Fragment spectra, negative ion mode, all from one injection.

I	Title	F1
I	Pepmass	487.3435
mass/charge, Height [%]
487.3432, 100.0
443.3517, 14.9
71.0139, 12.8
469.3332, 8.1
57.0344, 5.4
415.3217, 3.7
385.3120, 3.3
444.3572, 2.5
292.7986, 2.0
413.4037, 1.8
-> Ion formula C30H47O5-; adduct and structure open. Class: Prenol lipids. (p = 1.00). CE 27.5.
Fragment ions: 57.0344: C3H5O- | 71.0139: C3H3O2- | 385.3120: C26H41O2- | 415.3217: C27H43O3- (loss of C3H4O2) | 469.3332: C30H45O4- (loss of H2O) | 487.3432: C30H47O5- precursor

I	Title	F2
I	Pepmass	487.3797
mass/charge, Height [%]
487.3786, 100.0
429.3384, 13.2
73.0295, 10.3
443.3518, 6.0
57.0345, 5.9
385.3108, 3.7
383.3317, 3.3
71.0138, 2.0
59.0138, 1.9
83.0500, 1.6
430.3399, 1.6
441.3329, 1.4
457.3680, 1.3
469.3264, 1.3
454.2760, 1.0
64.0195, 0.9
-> Likely formula C31H52O4 ([M-H]-, ion C31H51O4-). (p = 0.81). CE 27.5.
Fragment ions: 57.0345: C3H5O- | 59.0138: C2H3O2- | 71.0138: C3H3O2- | 73.0295: C3H5O2- | 83.0500: C5H7O- | 383.3317: C27H43O- | 385.3108: C26H41O2- | 429.3384: C28H45O3- (loss of C3H6O) | 487.3786: C31H51O4- precursor

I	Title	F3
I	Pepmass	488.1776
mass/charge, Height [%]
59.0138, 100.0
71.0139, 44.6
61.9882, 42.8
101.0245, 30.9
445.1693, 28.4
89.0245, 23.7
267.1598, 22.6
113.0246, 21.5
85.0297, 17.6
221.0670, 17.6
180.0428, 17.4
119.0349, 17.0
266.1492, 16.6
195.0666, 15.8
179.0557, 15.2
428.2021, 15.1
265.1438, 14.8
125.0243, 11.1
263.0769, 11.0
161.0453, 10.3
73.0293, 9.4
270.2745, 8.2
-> Ion formula probably C21H30NO12-. (p = 0.81). CE 27.5.
Fragment ions: 59.0138: C2H3O2- | 71.0139: C3H3O2- | 73.0293: C3H5O2- | 85.0297: C4H5O2- | 89.0245: C3H5O3- | 101.0245: C4H5O3- | 113.0246: C5H5O3- | 119.0349: C4H7O4- | 125.0243: C6H5O3- | 161.0453: C6H9O5- | 179.0557: C6H11O6- | 180.0428: C9H8O4-• | 195.0666: C10H11O4- | 221.0670: C8H13O7- | 263.0769: C10H15O8- | 267.1598: C15H23O4-

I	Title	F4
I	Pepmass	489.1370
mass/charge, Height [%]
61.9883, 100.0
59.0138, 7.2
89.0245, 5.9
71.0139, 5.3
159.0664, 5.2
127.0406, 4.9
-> Formula candidates: C19H25N2O13- (96% of fragment height). Low-mass fragments fit 159.0664 C7H11O4-, 89.0245 C3H5O3-, 71.0139 C3H3O2-, 59.0138 C2H3O2-. CE 27.5.

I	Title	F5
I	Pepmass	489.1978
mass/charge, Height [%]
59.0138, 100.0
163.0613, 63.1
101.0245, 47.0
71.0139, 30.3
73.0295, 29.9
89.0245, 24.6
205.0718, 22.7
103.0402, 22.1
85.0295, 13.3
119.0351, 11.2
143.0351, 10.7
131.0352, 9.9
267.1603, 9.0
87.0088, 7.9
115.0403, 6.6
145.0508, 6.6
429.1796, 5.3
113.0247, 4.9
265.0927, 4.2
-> Tentatively 2-Phenylethyl D-rutinoside, CC1OC(OCC2OC(OCCc3ccccc3)C(O)C(O)C2O)C(O)C(O)C1O or a related isomer (C20H30O10, [M+CH3COO]-). (p = 0.66). CE 27.5.
Fragment ions: 59.0138: C2H3O2- | 71.0139: C3H3O2- | 73.0295: C3H5O2- | 85.0295: C4H5O2- | 87.0088: C3H3O3- | 89.0245: C3H5O3- | 101.0245: C4H5O3- | 103.0402: C4H7O3- | 113.0247: C5H5O3- | 115.0403: C5H7O3- | 119.0351: C4H7O4- | 131.0352: C5H7O4- | 143.0351: C6H7O4- | 145.0508: C6H9O4- | 163.0613: C6H11O5- | 205.0718: C8H13O6- | 265.0927: C10H17O8- | 267.1603: C15H23O4-
Structure candidates for C20H30O10 [M+CH3COO]-, most likely first: 2-Phenylethyl D-rutinoside, CC1OC(OCC2OC(OCCc3ccccc3)C(O)C(O)C2O)C(O)C(O)C1O, p=0.66 | not listed, p=0.34

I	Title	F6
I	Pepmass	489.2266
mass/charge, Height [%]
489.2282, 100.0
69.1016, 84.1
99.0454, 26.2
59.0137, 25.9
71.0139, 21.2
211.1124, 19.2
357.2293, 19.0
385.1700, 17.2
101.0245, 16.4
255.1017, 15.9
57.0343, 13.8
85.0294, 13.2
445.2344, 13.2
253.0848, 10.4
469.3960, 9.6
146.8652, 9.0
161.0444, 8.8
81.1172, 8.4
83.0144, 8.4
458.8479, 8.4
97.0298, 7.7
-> Low-mass fragments fit 101.0245 C4H5O3-, 99.0454 C5H7O2-, 97.0298 C5H5O2-, 85.0294 C4H5O2-, 83.0144 C4H3O2-, 71.0139 C3H3O2-, 59.0137 C2H3O2-, 57.0343 C3H5O-. CE 27.5.

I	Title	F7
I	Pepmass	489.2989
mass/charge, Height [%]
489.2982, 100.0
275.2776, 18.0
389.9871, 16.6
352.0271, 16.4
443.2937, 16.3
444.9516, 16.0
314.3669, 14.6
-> Ion formula probably C25H46O7P-. CE 27.5.

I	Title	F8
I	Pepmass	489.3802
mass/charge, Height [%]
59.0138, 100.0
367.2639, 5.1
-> Formula candidates: C27H53O7- (53% of fragment height). Low-mass fragments fit 59.0138 C2H3O2-. CE 27.5.

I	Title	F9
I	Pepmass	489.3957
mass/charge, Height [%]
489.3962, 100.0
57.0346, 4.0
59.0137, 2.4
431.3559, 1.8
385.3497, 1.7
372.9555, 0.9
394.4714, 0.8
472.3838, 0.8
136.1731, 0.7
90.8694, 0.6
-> Ion formula probably C31H53O4-. CE 27.5.

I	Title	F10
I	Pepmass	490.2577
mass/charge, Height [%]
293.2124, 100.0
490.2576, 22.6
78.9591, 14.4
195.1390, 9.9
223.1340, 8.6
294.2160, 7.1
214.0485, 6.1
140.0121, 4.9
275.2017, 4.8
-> A weak lead: LPE 18:3;O, C23H42NO8P, [M-H]-. (p = 0.89). CE 27.5.
Fragment ions: 78.9591: O3P- | 140.0121: C2H7NO4P- | 195.1390: C12H19O2- | 214.0485: C5H13NO6P- | 223.1340: C13H19O3- | 275.2017: C18H27O2- | 293.2124: C18H29O3- | 490.2576: C23H41NO8P- precursor

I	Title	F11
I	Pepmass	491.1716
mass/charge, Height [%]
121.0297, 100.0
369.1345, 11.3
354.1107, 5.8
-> Likely formula C28H28O8 ([M-H]-, ion C28H27O8-). (p = 0.90). CE 27.5.
Fragment ions: 121.0297: C7H5O2- | 369.1345: C21H21O6-

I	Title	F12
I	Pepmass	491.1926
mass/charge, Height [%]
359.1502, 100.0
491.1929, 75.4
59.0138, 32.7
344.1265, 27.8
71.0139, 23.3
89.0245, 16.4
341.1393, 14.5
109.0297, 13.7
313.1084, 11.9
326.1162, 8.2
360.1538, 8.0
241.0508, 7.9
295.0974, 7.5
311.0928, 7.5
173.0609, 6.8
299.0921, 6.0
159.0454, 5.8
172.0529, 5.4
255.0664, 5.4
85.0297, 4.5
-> Tentatively Schizandriside, COc1cc(C2c3cc(O)c(OC)cc3CC(CO)C2COC2OCC(O)C(O)C2O)ccc1O or a related isomer (C25H32O10, [M-H]-). (p = 0.52). CE 27.5.
Fragment ions: 59.0138: C2H3O2- | 71.0139: C3H3O2- | 85.0297: C4H5O2- | 89.0245: C3H5O3- | 109.0297: C6H5O2- | 159.0454: C10H7O2- | 173.0609: C11H9O2- | 241.0508: C14H9O4- | 255.0664: C15H11O4- | 295.0974: C18H15O4- | 299.0921: C17H15O5- | 311.0928: C18H15O5- | 313.1084: C18H17O5- | 341.1393: C20H21O5- | 344.1265: C19H20O6-• | 359.1502: C20H23O6- | 491.1929: C25H31O10- precursor
Structure candidates for C25H32O10 [M-H]-, most likely first: Schizandriside, COc1cc(C2c3cc(O)c(OC)cc3CC(CO)C2COC2OCC(O)C(O)C2O)ccc1O, p=0.20 | Isolariciresinol 9'-O-arabinofuranoside, COc1cc(C2c3cc(O)c(OC)cc3CC(CO)C2COC2OC(CO)C(O)C2O)ccc1O, p=0.06 | not listed, p=0.74

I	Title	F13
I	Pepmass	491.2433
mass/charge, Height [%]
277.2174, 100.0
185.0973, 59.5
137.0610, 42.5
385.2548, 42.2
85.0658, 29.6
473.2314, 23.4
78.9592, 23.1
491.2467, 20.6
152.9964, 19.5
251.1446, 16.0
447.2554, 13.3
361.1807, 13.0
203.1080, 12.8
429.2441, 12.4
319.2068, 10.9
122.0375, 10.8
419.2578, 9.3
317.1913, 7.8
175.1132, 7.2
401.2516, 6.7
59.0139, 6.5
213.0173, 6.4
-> Formula candidates: C30H35O6- (78% of fragment height). Assuming C30H35O6-: main product ions: 447.2554 C29H35O4-, 429.2441 C29H33O3-, 385.2548 C28H33O-, 361.1807 C24H25O3-, 319.2068 C23H27O-, 317.1913 C23H25O-, 277.2174 C18H29O2-, 251.1446 C18H19O-, 203.1080 C13H15O2-, 185.0973 C13H13O-, 175.1132 C12H15O-, 137.0610 C8H9O2-, 85.0658 C5H9O-, 59.0139 C2H3O2-. CE 27.5.

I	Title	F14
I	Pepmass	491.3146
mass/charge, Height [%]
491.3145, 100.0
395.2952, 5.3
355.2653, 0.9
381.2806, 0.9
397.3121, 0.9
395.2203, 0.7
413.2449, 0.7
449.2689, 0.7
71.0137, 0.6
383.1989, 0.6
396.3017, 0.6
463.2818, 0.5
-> Neutral losses: C3H6 to 449.2689. Low-mass fragments fit 71.0137 C3H3O2-. CE 27.5.

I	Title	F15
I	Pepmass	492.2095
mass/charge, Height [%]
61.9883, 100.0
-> Formula candidates: C21H34NO12- (75% of fragment height); C22H38NO7S2- (78% of fragment height). CE 27.5.

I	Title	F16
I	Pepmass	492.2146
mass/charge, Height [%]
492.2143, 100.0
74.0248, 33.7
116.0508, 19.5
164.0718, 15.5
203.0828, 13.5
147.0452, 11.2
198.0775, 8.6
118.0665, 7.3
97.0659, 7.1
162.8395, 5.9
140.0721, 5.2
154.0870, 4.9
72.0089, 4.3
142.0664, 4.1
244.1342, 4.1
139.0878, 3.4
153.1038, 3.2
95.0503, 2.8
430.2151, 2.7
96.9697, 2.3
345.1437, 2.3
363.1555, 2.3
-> Ion formula probably C27H30N3O6-. (p = 0.77). CE 27.5.
Fragment ions: 72.0089: C2H2NO2- | 74.0248: C2H4NO2- | 95.0503: C6H7O- | 97.0659: C6H9O- | 116.0508: C8H6N- | 118.0665: C8H8N- | 139.0878: C7H11N2O- | 140.0721: C7H10NO2- | 142.0664: C10H8N- | 147.0452: C9H7O2- | 153.1038: C8H13N2O- | 154.0870: C8H12NO2- | 164.0718: C9H10NO2- | 198.0775: C9H12NO4- | 203.0828: C11H11N2O2- | 244.1342: C15H18NO2- | 430.2151: C26H28N3O3- (loss of CH2O3) | 492.2143: C27H30N3O6- precursor

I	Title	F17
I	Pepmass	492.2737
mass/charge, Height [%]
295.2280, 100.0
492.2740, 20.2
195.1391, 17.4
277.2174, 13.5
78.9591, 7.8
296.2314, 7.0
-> A weak lead: LPE 18:2;O, C23H44NO8P, [M-H]-. (p = 0.91). CE 27.5.
Fragment ions: 78.9591: O3P- | 195.1391: C12H19O2- | 277.2174: C18H29O2- | 295.2280: C18H31O3- | 492.2740: C23H43NO8P- precursor

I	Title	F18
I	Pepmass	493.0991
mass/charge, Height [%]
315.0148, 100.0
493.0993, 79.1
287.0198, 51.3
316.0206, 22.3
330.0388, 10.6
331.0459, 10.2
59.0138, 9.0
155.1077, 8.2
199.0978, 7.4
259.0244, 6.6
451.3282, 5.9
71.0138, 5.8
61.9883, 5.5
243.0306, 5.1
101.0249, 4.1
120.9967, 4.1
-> Tentatively Laricitrin 3-O-glucoside, COc1cc(-c2oc3cc(O)cc(O)c3c(=O)c2OC2OC(CO)C(O)C(O)C2O)cc(O)c1O or a related isomer (C22H22O13, [M-H]-). (p = 0.52). CE 27.5.
Fragment ions: 59.0138: C2H3O2- | 71.0138: C3H3O2- | 101.0249: C4H5O3- | 199.0978: C10H15O4- | 243.0306: C13H7O5- | 259.0244: C13H7O6- | 330.0388: C16H10O8-• | 331.0459: C16H11O8- | 493.0993: C22H21O13- precursor
Structure candidates for C22H22O13 [M-H]-, most likely first: Laricitrin 3-O-glucoside, COc1cc(-c2oc3cc(O)cc(O)c3c(=O)c2OC2OC(CO)C(O)C(O)C2O)cc(O)c1O, p=0.35 | not listed, p=0.65

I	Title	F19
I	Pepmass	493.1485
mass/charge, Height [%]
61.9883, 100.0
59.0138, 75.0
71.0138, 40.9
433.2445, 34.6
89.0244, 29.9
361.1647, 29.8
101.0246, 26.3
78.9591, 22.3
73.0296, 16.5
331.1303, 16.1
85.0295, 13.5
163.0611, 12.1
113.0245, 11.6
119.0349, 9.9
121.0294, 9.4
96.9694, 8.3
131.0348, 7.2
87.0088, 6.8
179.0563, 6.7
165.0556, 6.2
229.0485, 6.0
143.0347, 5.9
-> Low-mass fragments fit 121.0294 C7H5O2-, 113.0245 C5H5O3-, 101.0246 C4H5O3-, 89.0244 C3H5O3-, 87.0088 C3H3O3-, 85.0295 C4H5O2-, 73.0296 C3H5O2-, 71.0138 C3H3O2-, 59.0138 C2H3O2-. Possible markers: 89.0244 (lactate). CE 27.5.

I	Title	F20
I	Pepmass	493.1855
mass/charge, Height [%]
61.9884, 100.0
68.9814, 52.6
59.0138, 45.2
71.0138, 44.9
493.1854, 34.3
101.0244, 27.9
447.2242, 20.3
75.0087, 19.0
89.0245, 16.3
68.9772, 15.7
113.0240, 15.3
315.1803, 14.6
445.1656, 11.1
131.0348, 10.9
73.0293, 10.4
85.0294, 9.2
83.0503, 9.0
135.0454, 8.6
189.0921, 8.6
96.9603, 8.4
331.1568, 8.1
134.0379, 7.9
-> Low-mass fragments fit 101.0244 C4H5O3-, 89.0245 C3H5O3-, 85.0294 C4H5O2-, 83.0503 C5H7O-, 75.0087 C2H3O3-, 73.0293 C3H5O2-, 71.0138 C3H3O2-, 59.0138 C2H3O2-. Possible markers: 89.0245 (lactate). CE 27.5.

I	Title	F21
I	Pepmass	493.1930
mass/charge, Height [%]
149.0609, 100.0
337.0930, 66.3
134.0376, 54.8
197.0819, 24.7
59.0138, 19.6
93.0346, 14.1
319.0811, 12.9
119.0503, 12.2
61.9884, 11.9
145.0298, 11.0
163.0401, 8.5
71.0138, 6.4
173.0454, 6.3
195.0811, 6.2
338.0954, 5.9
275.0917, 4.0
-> Ion formula probably C21H33O13-. (p = 0.60). CE 27.5.
Fragment ions: 59.0138: C2H3O2- | 71.0138: C3H3O2- | 93.0346: C6H5O- | 119.0503: C8H7O- | 134.0376: C8H6O2-• | 145.0298: C9H5O2- | 149.0609: C9H9O2- | 163.0401: C9H7O3- | 173.0454: C7H9O5- | 195.0811: C14H11O- | 197.0819: C10H13O4-

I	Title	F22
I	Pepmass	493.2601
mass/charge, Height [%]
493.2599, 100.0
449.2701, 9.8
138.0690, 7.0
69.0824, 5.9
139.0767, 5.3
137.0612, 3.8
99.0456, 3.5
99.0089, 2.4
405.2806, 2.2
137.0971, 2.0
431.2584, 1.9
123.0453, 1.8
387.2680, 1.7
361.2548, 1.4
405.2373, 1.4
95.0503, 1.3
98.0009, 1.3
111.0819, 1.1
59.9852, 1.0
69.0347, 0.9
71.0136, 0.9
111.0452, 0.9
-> Ion formula probably C30H37O6-. (p = 0.84). CE 27.5.
Fragment ions: 69.0347: C4H5O- | 71.0136: C3H3O2- | 95.0503: C6H7O- | 98.0009: C4H2O3-• | 99.0089: C4H3O3- | 99.0456: C5H7O2- | 111.0452: C6H7O2- | 111.0819: C7H11O- | 123.0453: C7H7O2- | 137.0612: C8H9O2- | 137.0971: C9H13O- | 138.0690: C8H10O2-• | 139.0767: C8H11O2- | 361.2548: C26H33O- | 405.2806: C28H37O2- (loss of C2O4) | 449.2701: C29H37O4- (loss of CO2) | 493.2599: C30H37O6- precursor

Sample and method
Study organism: Schisandra chinensis
MS platform: Q Exactive
Project: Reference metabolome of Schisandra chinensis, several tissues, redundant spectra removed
